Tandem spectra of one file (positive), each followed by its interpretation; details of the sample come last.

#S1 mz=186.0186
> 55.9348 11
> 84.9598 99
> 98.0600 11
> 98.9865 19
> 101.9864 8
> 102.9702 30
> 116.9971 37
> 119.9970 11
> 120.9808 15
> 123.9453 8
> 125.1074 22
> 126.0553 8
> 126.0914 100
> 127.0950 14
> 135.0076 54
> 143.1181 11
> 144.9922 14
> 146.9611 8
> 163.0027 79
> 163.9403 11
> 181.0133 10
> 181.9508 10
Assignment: Unassigned. Elutes at 6 s.

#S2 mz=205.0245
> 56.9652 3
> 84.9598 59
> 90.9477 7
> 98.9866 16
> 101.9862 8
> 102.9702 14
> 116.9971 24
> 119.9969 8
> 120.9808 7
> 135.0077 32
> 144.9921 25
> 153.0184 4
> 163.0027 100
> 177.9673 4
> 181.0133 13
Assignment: Likely calcium adduct ion: CaC3H9N4O4+. (p = 0.82). Elutes at 5 s.

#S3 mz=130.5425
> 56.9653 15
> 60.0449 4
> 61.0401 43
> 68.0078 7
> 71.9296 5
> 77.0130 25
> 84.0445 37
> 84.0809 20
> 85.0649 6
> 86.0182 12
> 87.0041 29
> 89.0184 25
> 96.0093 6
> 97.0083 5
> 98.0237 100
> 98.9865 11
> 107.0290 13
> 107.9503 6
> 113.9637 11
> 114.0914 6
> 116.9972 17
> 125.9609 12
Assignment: No annotation. Elutes at 7 s.

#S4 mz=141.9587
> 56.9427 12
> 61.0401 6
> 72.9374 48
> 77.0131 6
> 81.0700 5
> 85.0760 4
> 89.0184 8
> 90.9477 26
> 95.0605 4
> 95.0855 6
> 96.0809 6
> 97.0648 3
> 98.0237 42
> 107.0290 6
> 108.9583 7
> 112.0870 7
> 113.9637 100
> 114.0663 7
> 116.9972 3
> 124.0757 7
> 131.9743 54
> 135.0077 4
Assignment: Likely iron adduct ion: FeC3H4NO2+. (p = 0.95). Elutes at 5 s.

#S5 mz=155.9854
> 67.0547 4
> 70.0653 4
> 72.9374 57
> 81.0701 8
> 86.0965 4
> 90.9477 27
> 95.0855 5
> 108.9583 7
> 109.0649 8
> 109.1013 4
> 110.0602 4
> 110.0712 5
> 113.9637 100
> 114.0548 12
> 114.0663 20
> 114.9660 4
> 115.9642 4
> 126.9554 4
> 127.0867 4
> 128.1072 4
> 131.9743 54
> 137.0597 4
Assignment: Likely iron adduct ion: FeC3H6N3O+. (p = 0.97). Elutes at 7 s.

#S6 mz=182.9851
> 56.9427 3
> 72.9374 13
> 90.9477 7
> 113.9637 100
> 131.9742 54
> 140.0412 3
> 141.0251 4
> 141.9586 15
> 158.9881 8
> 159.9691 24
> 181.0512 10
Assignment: Likely inorganic or metal-containing ion. (p = 0.80). Elutes at 3 s.

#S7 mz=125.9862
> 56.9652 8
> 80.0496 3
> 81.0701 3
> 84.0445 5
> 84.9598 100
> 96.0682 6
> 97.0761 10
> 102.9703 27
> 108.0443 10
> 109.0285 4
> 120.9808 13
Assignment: Likely calcium adduct ion: CaC3H4NO2+. (p = 0.65). Elutes at 4 s.

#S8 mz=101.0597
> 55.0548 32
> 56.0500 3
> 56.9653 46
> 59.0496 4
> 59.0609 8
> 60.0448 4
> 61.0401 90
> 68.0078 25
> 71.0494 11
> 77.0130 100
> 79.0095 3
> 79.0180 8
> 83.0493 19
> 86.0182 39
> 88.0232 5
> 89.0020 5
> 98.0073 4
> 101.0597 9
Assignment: C5H9O2+; most likely C5H8O2 as [M+H]+. No structure assigned. Much of the strong signal is not assigned to this ion. Elutes at 4 s.

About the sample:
Source: Homo sapiens
Instrument: Q Exactive
Preparation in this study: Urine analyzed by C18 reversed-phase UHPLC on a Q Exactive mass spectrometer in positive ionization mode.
Material: urine
Method: C18 RP-UHPLC positive mode, Q Exactive
Clinical group: healthy
Project: SEED Grants - - Urine
Tags: GNPS, Urine, SEED Grants, Metabolomics
Repository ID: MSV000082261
